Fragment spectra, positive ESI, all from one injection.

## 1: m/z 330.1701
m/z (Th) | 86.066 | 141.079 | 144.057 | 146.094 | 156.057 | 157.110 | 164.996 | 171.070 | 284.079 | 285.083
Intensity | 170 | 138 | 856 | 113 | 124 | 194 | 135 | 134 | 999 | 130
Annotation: Tentative composition C19H24NO4+. Some main peaks are unassigned, so the spectrum may be mixed. It comes off at 186 s.

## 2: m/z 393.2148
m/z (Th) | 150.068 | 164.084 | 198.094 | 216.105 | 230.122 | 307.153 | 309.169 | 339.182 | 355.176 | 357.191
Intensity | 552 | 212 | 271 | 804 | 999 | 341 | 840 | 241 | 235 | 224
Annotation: Precursor loses 2 H2O to 357.191, 3 H2O to 339.182. It comes off at 81 s.

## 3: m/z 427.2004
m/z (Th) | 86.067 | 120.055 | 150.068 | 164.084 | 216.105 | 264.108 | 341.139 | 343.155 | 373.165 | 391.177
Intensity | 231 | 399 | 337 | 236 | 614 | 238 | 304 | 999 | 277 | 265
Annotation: Precursor loses 2 H2O to 391.177. Small ions: 120.055 C6H6N3+. It comes off at 104 s.

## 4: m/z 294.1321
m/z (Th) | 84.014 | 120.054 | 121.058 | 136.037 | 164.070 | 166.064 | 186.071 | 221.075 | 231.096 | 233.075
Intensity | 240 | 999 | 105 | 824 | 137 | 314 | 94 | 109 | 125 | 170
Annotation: Formula candidates: C13H21NNaO5+ (48% of fragment height). It comes off at 61 s.

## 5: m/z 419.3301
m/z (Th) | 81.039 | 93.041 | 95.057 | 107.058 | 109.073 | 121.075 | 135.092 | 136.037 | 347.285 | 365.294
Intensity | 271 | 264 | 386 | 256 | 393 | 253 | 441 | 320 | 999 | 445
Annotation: Small ions: 135.092 C8H11N2+. It comes off at 260 s.

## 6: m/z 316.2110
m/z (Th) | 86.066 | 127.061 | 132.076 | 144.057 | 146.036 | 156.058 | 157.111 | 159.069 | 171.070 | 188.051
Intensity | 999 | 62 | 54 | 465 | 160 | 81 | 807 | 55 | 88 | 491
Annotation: Tentative composition C16H30NO5+. A better scan would help confirm this. Some main peaks are unassigned, so the spectrum may be mixed. It comes off at 162 s.

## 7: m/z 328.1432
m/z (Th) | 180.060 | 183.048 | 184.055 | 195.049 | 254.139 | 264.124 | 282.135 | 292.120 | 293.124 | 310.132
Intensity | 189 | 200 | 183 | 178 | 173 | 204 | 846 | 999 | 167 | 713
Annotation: Formula candidates: C12H26NO7S+ (57% of fragment height). Precursor loses H2O to 310.132, 2 H2O to 292.120. It comes off at 191 s.

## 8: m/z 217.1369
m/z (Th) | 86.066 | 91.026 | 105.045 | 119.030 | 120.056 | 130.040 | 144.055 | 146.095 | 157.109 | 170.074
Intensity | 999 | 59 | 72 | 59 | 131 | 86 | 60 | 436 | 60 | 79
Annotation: Unassigned. It comes off at 132 s.

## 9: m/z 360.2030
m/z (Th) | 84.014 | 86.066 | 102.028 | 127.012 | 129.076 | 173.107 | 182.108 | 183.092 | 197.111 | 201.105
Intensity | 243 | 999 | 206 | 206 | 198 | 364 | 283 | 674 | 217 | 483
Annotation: Small ions: 173.107 C11H13N2+. It comes off at 124 s.

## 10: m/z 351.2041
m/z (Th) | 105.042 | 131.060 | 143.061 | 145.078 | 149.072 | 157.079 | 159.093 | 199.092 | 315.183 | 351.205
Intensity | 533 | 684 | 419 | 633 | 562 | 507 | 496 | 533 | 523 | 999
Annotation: Precursor loses 2 H2O to 315.183. Small ions: 131.060 C8H7N2+. It comes off at 266 s.

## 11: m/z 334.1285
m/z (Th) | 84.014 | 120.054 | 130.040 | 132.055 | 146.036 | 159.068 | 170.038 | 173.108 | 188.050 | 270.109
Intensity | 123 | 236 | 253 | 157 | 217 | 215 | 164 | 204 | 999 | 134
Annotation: Small ions: 173.108 C11H13N2+, 132.055 C7H6N3+, 130.040 C7H4N3+. It comes off at 119 s.

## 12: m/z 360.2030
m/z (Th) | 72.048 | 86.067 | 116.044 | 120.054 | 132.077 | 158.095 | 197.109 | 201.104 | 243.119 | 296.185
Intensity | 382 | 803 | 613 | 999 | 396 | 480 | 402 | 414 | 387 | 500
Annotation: Precursor loses CH2O2 + H2O to 296.185. It comes off at 154 s.

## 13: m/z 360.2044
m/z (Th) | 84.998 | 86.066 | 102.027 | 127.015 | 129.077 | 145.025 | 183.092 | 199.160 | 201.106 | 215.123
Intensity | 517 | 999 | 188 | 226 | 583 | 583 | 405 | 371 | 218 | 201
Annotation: Not annotated. It comes off at 97 s.

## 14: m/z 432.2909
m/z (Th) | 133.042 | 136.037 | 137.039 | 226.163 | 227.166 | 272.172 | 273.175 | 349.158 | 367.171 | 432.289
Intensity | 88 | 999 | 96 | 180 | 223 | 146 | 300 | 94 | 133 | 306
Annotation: Tentative composition C29H38NO2+. A better scan would help confirm this. Some main peaks are unassigned, so the spectrum may be mixed. It comes off at 263 s.

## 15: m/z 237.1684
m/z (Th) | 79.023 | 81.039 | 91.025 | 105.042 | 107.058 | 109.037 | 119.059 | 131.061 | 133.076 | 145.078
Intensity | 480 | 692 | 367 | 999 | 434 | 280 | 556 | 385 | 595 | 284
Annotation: No confident match or formula. It comes off at 235 s.

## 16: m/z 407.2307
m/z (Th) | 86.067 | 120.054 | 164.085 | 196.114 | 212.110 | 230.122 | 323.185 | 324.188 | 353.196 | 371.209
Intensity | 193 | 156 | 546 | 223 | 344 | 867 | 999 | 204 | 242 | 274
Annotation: Precursor loses 2 H2O to 371.209. It comes off at 141 s.

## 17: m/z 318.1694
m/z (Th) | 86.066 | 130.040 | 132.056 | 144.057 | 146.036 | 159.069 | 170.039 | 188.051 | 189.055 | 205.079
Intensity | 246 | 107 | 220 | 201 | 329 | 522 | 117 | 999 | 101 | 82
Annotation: Tentative composition C18H24NO4+. A better scan would help confirm this. Some main peaks are unassigned, so the spectrum may be mixed. It comes off at 170 s.

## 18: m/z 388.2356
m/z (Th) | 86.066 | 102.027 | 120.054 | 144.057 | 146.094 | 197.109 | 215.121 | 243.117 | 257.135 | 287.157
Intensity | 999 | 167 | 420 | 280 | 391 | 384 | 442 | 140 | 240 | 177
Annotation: No annotation. It comes off at 192 s.

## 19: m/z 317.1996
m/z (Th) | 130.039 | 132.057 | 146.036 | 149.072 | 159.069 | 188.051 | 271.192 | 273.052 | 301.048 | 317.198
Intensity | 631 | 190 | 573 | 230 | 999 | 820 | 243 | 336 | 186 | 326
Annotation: No confident match or formula. It comes off at 245 s.

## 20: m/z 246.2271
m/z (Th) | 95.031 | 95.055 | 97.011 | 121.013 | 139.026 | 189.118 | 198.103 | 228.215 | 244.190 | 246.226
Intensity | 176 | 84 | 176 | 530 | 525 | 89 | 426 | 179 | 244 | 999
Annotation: Precursor loses H2O to 228.215. It comes off at 226 s.

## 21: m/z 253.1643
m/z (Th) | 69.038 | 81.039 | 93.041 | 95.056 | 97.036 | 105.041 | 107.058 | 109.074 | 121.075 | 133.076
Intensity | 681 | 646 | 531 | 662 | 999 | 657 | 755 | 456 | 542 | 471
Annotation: Small ions: 133.076 C8H9N2+. It comes off at 221 s.

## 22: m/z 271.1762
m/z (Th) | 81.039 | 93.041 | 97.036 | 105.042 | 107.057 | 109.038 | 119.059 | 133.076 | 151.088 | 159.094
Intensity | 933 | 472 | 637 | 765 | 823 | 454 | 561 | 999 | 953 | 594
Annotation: Unassigned. It comes off at 220 s.

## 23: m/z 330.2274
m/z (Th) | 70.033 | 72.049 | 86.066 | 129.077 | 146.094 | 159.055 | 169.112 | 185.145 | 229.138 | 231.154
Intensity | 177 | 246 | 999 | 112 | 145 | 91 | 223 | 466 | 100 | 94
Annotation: Tentative composition C17H32NO5+. A better scan would help confirm this. Some main peaks are unassigned, so the spectrum may be mixed. It comes off at 151 s.

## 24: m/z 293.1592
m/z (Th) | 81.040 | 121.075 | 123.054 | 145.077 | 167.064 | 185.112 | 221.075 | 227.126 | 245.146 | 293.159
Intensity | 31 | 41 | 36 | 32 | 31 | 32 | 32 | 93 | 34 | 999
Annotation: Small ions: 121.075 C7H9N2+. It comes off at 211 s.

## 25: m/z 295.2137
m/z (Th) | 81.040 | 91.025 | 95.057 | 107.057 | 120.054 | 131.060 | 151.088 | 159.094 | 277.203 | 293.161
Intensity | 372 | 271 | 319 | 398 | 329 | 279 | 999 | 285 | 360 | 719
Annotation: Precursor loses H2O to 277.203. Small ions: 131.060 C8H7N2+. It comes off at 249 s.

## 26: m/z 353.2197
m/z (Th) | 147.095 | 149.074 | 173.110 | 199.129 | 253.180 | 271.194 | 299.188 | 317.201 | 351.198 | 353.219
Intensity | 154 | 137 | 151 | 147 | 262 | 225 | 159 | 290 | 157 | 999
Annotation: Tentative composition C20H30N2NaO2+. A better scan would help confirm this. It comes off at 244 s.

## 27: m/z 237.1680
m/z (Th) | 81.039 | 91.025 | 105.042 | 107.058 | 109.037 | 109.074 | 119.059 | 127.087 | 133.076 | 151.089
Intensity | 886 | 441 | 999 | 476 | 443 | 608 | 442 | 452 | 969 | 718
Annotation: Unknown. It comes off at 178 s.

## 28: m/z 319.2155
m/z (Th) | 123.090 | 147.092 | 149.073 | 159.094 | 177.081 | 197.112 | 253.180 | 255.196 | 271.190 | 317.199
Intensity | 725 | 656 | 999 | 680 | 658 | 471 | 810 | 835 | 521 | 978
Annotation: Small ions: 147.092 C9H11N2+. It comes off at 257 s.

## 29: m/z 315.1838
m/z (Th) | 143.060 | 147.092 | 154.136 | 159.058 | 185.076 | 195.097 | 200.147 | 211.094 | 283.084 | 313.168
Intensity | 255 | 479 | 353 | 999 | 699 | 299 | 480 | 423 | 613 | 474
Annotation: Small ions: 143.060 C9H7N2+. It comes off at 237 s.

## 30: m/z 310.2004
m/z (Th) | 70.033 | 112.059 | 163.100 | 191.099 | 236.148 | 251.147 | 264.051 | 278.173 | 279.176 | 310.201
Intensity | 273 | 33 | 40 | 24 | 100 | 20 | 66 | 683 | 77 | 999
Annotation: Tentative composition C17H28NO4+. A better scan would help confirm this. It comes off at 195 s.

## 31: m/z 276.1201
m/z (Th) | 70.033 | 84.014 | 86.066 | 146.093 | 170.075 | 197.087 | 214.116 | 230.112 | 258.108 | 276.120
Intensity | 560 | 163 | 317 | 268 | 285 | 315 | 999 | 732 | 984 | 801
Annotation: Precursor loses H2O to 258.108. It comes off at 147 s.

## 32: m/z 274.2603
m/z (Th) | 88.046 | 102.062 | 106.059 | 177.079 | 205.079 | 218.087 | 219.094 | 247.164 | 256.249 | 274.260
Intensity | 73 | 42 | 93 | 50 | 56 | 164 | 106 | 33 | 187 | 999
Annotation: Precursor loses H2O to 256.249. It comes off at 253 s.

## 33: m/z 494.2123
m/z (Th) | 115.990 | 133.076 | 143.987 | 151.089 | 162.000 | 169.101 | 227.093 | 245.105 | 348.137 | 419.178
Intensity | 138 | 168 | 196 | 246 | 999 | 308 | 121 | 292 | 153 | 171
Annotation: Precursor loses C2H5NO2 to 419.178. Small ions: 169.101 C13H13+, 133.076 C8H9N2+. It comes off at 164 s.

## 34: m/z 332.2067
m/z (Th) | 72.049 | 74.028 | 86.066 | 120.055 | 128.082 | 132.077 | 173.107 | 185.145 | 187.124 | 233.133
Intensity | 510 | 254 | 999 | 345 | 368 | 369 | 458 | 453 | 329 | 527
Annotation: Small ions: 173.107 C11H13N2+, 128.082 C5H10N3O+. It comes off at 153 s.

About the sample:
Source given for the study: Several mushrooms species
MS platform: impact HD
Sample metadata: setting: wild collected, mushroom festival, rural; material: mushroom fruiting body tissue; extract: methanol
Study: Mount Pisgah Mushrooms 2019 Samples
MassIVE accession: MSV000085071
